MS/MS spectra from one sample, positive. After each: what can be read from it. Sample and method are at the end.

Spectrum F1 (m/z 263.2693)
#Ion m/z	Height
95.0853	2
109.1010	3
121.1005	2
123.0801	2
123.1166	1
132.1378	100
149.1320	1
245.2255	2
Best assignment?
Tentative composition C14H35N2O2+. This scan alone may not settle the call. Elutes at 1912 s.
Peak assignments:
132.1378: C7H18NO+

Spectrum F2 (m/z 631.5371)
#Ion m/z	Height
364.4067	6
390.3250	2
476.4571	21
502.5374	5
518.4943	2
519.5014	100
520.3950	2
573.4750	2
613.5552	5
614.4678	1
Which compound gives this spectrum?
Reads as inorganic or metal-containing ion. This scan alone may not settle the call. Elutes at 1905 s.

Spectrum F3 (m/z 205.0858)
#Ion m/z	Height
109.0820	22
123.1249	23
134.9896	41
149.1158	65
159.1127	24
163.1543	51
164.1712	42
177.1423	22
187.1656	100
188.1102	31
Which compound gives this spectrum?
Ion formula C12H13O3+; adduct and structure open. This scan alone may not settle the call. Much of the strong signal is not assigned to this ion. Elutes at 1911 s.

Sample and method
Sample origin: Homo sapiens
MS platform: LTQ Orbitrap Velos
Preparation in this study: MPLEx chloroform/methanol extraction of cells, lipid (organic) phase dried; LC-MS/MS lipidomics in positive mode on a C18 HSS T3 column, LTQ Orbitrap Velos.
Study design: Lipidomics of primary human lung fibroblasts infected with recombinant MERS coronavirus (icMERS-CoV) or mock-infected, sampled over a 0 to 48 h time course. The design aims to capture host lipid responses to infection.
Treatment: icMERS-CoV infection
Time: 36 h
Material: primary lung fibroblasts
Method: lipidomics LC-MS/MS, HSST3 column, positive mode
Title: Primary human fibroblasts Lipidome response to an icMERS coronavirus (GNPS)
